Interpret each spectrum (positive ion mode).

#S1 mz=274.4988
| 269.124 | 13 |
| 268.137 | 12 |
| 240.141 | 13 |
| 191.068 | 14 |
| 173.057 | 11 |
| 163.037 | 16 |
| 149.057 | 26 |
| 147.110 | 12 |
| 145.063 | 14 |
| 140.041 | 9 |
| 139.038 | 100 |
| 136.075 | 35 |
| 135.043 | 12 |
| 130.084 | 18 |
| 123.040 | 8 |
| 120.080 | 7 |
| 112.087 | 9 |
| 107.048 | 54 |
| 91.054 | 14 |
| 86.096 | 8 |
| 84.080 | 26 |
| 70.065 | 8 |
Fragments with one fitting formula: 70.065 C4H8N+. Eluted at 2.5 min.

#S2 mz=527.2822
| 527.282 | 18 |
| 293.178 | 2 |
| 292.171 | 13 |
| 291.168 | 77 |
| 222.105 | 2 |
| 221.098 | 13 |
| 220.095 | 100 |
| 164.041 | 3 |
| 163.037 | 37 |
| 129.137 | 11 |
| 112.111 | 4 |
Tentatively O=C(C=Cc1ccc(O)c(O)c1)NCCCNCCCCNCCCNC(=O)C=Cc1ccc(O)c(O)c1 (C28H38N4O6, [M+H]+). Class: Cinnamic acids and derivatives. Eluted at 2.5 min.
Ranked candidates for C28H38N4O6 [M+H]+: O=C(C=Cc1ccc(O)c(O)c1)NCCCNCCCCNCCCNC(=O)C=Cc1ccc(O)c(O)c1 (0.64); NCCCNCCCCN(CCCNC(=O)C=Cc1ccc(O)c(O)c1)C(=O)C=Cc1ccc(O)c(O)c1 (0.04); NCCCN(CCCCN(CCCN)C(=O)C=Cc1ccc(O)c(O)c1)C(=O)C=Cc1ccc(O)c(O)c1 (0.04); other (0.28)
Fragment ions: m/z 112.111 C7H14N+; m/z 129.137 C7H17N2+; m/z 163.037 C9H7O3+; m/z 220.095 C12H14NO3+; m/z 527.282 C28H39N4O6+ (precursor)

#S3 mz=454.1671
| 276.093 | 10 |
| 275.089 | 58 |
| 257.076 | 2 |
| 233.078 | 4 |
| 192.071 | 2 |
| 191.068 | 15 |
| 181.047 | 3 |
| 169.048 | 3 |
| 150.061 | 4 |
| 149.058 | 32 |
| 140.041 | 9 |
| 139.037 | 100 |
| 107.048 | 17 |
Likely OCC1OC(Oc2cc(O)c3c(c2)OC(c2ccc(O)cc2)C(O)C3)C(O)C(O)C1O or a close isomer (C21H24O10, [M+NH4]+). Class: Flavonoids. Eluted at 2.5 min.
Ranked candidates for C21H24O10 [M+NH4]+: OCC1OC(Oc2cc(O)c3c(c2)OC(c2ccc(O)cc2)C(O)C3)C(O)C(O)C1O (0.25); O=C(Cc1ccc(O)cc1)Cc1c(O)cc(O)cc1OC1OC(CO)C(O)C(O)C1O (0.04); other (0.71)
Fragment ions: m/z 107.048 C7H7O+; m/z 139.037 C7H7O3+; m/z 149.058 C9H9O2+; m/z 191.068 C11H11O3+; m/z 275.089 C15H15O5+

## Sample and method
Organism or sample type: Solanum tuberosum
Acquired on: maXis
Preparation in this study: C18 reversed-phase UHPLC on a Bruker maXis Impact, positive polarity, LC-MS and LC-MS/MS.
Sample metadata: method: C18 RP-UHPLC, positive mode, maXis Impact
Study: Food potato 2018
